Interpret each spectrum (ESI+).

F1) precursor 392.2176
136.0760;1000 C8H10NO+
116.0708;381 C5H10NO2+
120.0811;256 C8H10N+
249.1597;172
249.1235;146
86.0968;140 C5H12N+
231.1131;98
137.0790;77
186.0911;65
70.0660;43 C4H8N+
119.0493;42 C8H7O+
204.1029;40
279.1337;36
250.1623;30
Best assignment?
Tentatively Tyr-Ile-Pro, CCC(C)C(NC(=O)C(N)Cc1ccc(O)cc1)C(=O)N1CCCC1C(=O)O or a related isomer (C20H29N3O5, [M+H]+). Likely class: Carboxylic acids and derivatives. tR 3.0 min.
Possible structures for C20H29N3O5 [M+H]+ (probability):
Tyr-Ile-Pro, CCC(C)C(NC(=O)C(N)Cc1ccc(O)cc1)C(=O)N1CCCC1C(=O)O: 0.15
Leu-Tyr-Pro, CC(C)CC(N)C(=O)NC(Cc1ccc(O)cc1)C(=O)N1CCCC1C(=O)O: 0.12
Tyr-Leu-Pro, CC(C)CC(NC(=O)C(N)Cc1ccc(O)cc1)C(=O)N1CCCC1C(=O)O: 0.08
Ile-Tyr-Pro, CCC(C)C(N)C(=O)NC(Cc1ccc(O)cc1)C(=O)N1CCCC1C(=O)O: 0.04
not listed: 0.61

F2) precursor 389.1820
159.0919;1000 C10H11N2+
130.0655;823 C9H8N+
116.0711;694 C5H10NO2+
156.0810;386 C11H10N+
170.0604;265 C11H8NO+
132.0810;258 C9H10N+
120.0810;249 C8H10N+
203.1025;246
257.0922;173
201.1024;133
174.0914;132
160.0946;128
229.0973;125
183.0924;118 C12H11N2+
249.1239;105 C13H17N2O3+
131.0689;92
186.0917;84 C12H12NO+
167.0816;83 C8H11N2O2+
Best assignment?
[M+H]+ of C19H24N4O5; probably NC(Cc1c[nH]c2ccccc12)C(=O)NC(CO)C(=O)N1CCCC1C(=O)O or a near isomer. tR 3.0 min.
Possible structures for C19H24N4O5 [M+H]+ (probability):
NC(Cc1c[nH]c2ccccc12)C(=O)NC(CO)C(=O)N1CCCC1C(=O)O: 0.78
not listed: 0.22

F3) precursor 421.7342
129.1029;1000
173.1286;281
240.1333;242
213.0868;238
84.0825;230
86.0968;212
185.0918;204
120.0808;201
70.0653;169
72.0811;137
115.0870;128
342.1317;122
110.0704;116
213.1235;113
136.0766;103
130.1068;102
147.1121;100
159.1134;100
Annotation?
Small ions: 136.0766 C8H10NO+, 129.1029 C6H13N2O+, 120.0808 C8H10N+, 115.0870 C5H11N2O+, 86.0968 C5H12N+, 72.0811 C4H10N+, 70.0653 C4H8N+. Often a marker: 120.0808 (phenylalanine immonium), 86.0968 (leucine or isoleucine immonium), 70.0653 (proline immonium); isomers are possible. tR 3.0 min.

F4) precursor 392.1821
120.0810;1000 C8H10N+
116.0708;492 C5H10NO2+
249.1234;460
231.1130;353
186.0919;256 C12H12NO+
204.1030;134 C12H14NO2+
201.1232;119
121.0846;111
102.0553;109 C4H8NO2+
70.0660;95 C4H8N+
136.0756;85 C8H10NO+
183.1126;77
250.1270;75
159.0922;59 C10H11N2+
84.0457;58 C4H6NO+
232.1169;53
110.0705;42
84.0815;42 C5H10N+
What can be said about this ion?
[M+H]+ of C19H25N3O6; probably Glu-Phe-Pro, NC(CCC(=O)O)C(=O)NC(Cc1ccccc1)C(=O)N1CCCC1C(=O)O or a near isomer. tR 3.0 min.
Possible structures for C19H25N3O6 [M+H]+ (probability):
Glu-Phe-Pro, NC(CCC(=O)O)C(=O)NC(Cc1ccccc1)C(=O)N1CCCC1C(=O)O: 0.74
Phe-Glu-Pro, NC(Cc1ccccc1)C(=O)NC(CCC(=O)O)C(=O)N1CCCC1C(=O)O: 0.04
not listed: 0.22

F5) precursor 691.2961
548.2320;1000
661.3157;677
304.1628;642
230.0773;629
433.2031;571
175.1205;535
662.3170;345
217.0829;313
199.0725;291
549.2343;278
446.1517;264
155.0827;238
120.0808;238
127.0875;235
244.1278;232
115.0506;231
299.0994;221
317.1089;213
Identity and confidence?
Small ions: 155.0827 C7H11N2O2+, 127.0875 C6H11N2O+, 120.0808 C8H10N+, 115.0506 C4H7N2O2+. Often a marker: 120.0808 (phenylalanine immonium); isomers are possible. tR 3.1 min.

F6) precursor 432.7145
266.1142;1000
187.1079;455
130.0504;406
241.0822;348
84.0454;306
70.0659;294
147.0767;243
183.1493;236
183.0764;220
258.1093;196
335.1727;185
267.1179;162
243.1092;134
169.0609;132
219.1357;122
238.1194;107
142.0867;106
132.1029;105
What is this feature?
Small ions: 147.0767 C5H11N2O3+, 132.1029 C6H14NO2+, 130.0504 C5H8NO3+, 84.0454 C4H6NO+, 70.0659 C4H8N+. Often a marker: 84.0454 (glutamate or glutamine fragment), 70.0659 (proline immonium); isomers are possible. tR 3.1 min.

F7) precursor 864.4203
476.2505;1000
363.1670;814
448.2556;792
266.1140;734
696.3661;627
533.2715;576
335.1717;562
389.1778;540
864.4194;298 precursor
477.2535;291
697.3694;231
275.1358;225 C10H19N4O5+
718.3506;220 C27H48N11O12+
258.1094;214 C10H16N3O5+
449.2588;213
147.0766;209 C5H11N2O3+
257.1253;194
372.1513;186
Annotation?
Best ion formula, uncertain: C37H58N11O13+. tR 3.1 min.
Possible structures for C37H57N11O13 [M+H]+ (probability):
CCC(C)C(NC(=O)C1CCCN1C(=O)C1CCCN1C(=O)CNC(=O)C1CCC(=O)N1)C(=O)NCC(=O)NCC(=O)NC(CCC(N)=O)C(=O)NC(CCC(N)=O)C(=O)O (in silico): 0.07
CC(C)CC(NC(=O)C1CCCN1C(=O)C1CCCN1C(=O)CNC(=O)C1CCC(=O)N1)C(=O)NCC(=O)NCC(=O)NC(CCC(N)=O)C(=O)NC(CCC(N)=O)C(=O)O (in silico): 0.03
not listed: 0.90

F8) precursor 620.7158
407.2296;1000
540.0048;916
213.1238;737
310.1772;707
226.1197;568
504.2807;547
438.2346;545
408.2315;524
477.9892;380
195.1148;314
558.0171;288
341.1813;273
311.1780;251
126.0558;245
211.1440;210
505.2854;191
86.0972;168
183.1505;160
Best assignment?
Small ions: 126.0558 C6H8NO2+, 86.0972 C5H12N+. Often a marker: 86.0972 (leucine or isoleucine immonium); isomers are possible. tR 3.1 min.

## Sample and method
Species: Homo sapiens
Acquired on: maXis
Material: saliva
Treatment: before tooth brushing
Time: time point 1
Extract: methanol
Title: SEED - Saliva Metabolomics
